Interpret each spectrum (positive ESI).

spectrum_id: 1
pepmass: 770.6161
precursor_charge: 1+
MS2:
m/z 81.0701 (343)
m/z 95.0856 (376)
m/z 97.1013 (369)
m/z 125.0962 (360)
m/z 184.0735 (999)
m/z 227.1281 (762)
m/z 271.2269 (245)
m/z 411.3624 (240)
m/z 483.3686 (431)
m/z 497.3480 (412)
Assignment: By mass alone: 97.1013 C7H13+, 95.0856 C7H11+, 81.0701 C6H9+. It comes off at 7.0 min.

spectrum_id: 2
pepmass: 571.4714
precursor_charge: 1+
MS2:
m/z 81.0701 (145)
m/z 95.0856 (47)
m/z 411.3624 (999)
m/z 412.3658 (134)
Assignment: Formula candidates: C37H63O4+ (91% of fragment height). Under C37H63O4+: fragment formulas: 411.3624 C29H47O+, 95.0856 C7H11+, 81.0701 C6H9+. It comes off at 6.9 min.

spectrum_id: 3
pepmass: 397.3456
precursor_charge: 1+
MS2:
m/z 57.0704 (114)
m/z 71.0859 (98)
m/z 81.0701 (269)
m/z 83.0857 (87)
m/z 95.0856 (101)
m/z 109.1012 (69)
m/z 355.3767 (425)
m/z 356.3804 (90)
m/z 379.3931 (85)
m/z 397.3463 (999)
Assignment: Likely formula C28H44O ([M+H]+, ion C28H45O+). It comes off at 7.0 min.
Possible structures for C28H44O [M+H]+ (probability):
  0.10 campesta-3,5-dien-7-one, CC(C)C(C)CCC(C)C1CCC2C3C(=O)C=C4C=CCCC4(C)C3CCC12C
  0.90 other
Fragment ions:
  397.3463 C28H45O+ precursor
  109.1012 C8H13+
  95.0856 C7H11+
  83.0857 C6H11+
  81.0701 C6H9+
  71.0859 C5H11+
  57.0704 C4H9+

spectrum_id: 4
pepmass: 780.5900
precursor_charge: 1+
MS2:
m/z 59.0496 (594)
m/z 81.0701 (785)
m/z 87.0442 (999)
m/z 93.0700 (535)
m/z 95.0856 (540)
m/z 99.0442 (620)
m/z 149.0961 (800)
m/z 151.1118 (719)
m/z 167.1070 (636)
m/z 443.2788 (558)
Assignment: By mass alone: 95.0856 C7H11+, 93.0700 C7H9+, 87.0442 C4H7O2+, 81.0701 C6H9+, 59.0496 C3H7O+. It comes off at 7.0 min.

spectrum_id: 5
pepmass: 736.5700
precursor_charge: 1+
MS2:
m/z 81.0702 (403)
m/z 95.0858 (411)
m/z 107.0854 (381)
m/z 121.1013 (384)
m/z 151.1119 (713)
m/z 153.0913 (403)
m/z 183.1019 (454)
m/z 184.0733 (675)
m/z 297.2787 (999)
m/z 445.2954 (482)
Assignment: By mass alone: 107.0854 C8H11+, 95.0858 C7H11+, 81.0702 C6H9+. It comes off at 7.1 min.

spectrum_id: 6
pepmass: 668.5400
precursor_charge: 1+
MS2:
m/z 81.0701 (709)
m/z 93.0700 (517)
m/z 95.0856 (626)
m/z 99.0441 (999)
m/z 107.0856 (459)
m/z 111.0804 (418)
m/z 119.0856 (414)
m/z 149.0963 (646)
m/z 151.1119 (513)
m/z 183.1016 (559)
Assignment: By mass alone: 119.0856 C9H11+, 107.0856 C8H11+, 95.0856 C7H11+, 93.0700 C7H9+, 81.0701 C6H9+. It comes off at 7.0 min.

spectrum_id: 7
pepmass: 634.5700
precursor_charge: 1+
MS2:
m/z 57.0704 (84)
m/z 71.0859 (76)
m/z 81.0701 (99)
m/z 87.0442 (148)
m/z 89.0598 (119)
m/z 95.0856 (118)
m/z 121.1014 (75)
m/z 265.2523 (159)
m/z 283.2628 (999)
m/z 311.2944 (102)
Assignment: By mass alone: 95.0856 C7H11+, 89.0598 C4H9O2+, 87.0442 C4H7O2+, 81.0701 C6H9+, 71.0859 C5H11+, 57.0704 C4H9+. It comes off at 6.9 min.

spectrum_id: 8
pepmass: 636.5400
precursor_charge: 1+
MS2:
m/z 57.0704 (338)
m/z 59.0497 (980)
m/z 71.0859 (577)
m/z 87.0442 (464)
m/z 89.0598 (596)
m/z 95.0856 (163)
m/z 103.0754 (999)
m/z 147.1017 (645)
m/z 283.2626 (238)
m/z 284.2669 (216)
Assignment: Formula candidates: C35H74NO8+ (92% of fragment height). The first would be C35H70O8 as [M+NH4]+. Under C35H74NO8+: fragment formulas: 283.2626 C18H35O2+, 147.1017 C7H15O3+, 103.0754 C5H11O2+, 95.0856 C7H11+, 87.0442 C4H7O2+, 71.0859 C5H11+, 59.0497 C3H7O+, 57.0704 C4H9+. It comes off at 6.9 min.

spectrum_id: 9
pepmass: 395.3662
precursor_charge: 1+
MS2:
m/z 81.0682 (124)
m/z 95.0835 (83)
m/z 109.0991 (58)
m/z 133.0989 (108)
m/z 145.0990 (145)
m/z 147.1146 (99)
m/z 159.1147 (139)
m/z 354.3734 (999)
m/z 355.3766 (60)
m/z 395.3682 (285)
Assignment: The ion is C29H47+. A better scan would help confirm this. Much of the strong signal is not assigned to this ion. It comes off at 7.0 min.

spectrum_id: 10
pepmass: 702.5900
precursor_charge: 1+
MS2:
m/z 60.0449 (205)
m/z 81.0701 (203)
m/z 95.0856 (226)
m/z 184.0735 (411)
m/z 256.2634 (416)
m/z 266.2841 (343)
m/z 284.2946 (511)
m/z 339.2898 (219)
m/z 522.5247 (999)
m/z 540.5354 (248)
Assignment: Neutral losses: C6H10O5 to 540.5354, C6H12O6 to 522.5247. Formula candidates: C40H80NO8+ (96% of fragment height). The first would be C40H79NO8 as [M+H]+. Under C40H80NO8+: peaks explained: 540.5354 C34H70NO3+, 522.5247 C34H68NO2+, 339.2898 C21H39O3+, 284.2946 C18H38NO+, 266.2841 C18H36N+, 256.2634 C16H34NO+, 95.0856 C7H11+, 81.0701 C6H9+, 60.0449 C2H6NO+. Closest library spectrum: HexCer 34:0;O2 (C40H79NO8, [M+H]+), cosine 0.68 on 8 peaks; too weak to name it. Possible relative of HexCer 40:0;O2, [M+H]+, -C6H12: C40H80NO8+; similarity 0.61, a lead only. It comes off at 7.0 min.

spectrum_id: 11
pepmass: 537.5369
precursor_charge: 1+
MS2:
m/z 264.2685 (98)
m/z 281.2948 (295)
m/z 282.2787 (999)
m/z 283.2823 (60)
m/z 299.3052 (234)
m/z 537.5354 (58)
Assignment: Ion formula probably C34H69N2O2+. It comes off at 7.0 min.
Possible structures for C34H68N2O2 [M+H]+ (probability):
  0.26 N-[2-(hexadecanoylamino)ethyl]hexadecanamide, CCCCCCCCCCCCCCCC(=O)NCCNC(=O)CCCCCCCCCCCCCCC
  0.04 N-(2-aminoethyl)-N-hexadecanoylhexadecanamide, CCCCCCCCCCCCCCCC(=O)N(CCN)C(=O)CCCCCCCCCCCCCCC
  0.70 other
Fragment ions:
  537.5354 C34H69N2O2+ precursor
  299.3052 C18H39N2O+
  282.2787 C18H36NO+
  281.2948 C18H37N2+
  264.2685 C18H34N+

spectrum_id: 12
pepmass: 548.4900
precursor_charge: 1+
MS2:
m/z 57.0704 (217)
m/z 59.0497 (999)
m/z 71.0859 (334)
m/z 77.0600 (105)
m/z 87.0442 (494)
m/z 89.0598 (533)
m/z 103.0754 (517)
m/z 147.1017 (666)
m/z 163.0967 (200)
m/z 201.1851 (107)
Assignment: By mass alone: 89.0598 C4H9O2+, 87.0442 C4H7O2+, 77.0600 C3H9O2+, 71.0859 C5H11+, 59.0497 C3H7O+, 57.0704 C4H9+. Often a marker: 89.0598 (polyethylene glycol unit); isomers are possible. Formula candidates: C31H66NO6+ (97% of fragment height). It comes off at 7.1 min.

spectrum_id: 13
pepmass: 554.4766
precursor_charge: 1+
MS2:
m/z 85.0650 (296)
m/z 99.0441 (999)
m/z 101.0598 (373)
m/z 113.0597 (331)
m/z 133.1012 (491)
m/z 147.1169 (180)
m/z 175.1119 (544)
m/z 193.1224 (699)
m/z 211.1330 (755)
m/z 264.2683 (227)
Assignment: Likely formula C33H63NO5 ([M+H]+, ion C33H64NO5+). A better scan would help confirm this. It comes off at 6.9 min.
Possible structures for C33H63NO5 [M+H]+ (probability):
  0.11 Topostin B-553, CCCCCCCCCCCCCC(CC(=O)NCC(=O)O)OC(=O)CCCCCCCCCCCC(C)C
  0.09 CC(C)CCCCCCCCCCCC(=O)OC(CCCCCCCCCCC(C)C)CC(=O)NCC(=O)O
  0.80 other
Fragment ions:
  264.2683 C18H34N+
  211.1330 C12H19O3+
  193.1224 C12H17O2+
  175.1119 C12H15O+
  147.1169 C11H15+
  113.0597 C6H9O2+
  101.0598 C5H9O2+
  99.0441 C5H7O2+
  85.0650 C5H9O+

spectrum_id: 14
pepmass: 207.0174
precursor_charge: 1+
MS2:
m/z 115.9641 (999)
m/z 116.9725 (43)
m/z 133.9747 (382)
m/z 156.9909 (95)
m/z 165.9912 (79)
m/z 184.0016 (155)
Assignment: Reads as inorganic or metal-containing ion. A better scan would help confirm this. It comes off at 7.0 min.

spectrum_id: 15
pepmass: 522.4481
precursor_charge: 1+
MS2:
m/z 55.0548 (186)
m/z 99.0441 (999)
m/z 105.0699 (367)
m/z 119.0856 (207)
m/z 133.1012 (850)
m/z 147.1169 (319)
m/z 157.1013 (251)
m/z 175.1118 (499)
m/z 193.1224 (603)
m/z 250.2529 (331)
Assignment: By mass alone: 157.1013 C12H13+, 147.1169 C11H15+, 119.0856 C9H11+, 105.0699 C8H9+, 55.0548 C4H7+. It comes off at 6.9 min.

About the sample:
Source: Homo sapiens
Mass spectrometer: Q Exactive
Material: vagina
Method: C18 positive ESI, Q Exactive
Clinical group: healthy
Extract: ethanol-water (9:1)
Study: Amerindians UrbanizationGradient
Repository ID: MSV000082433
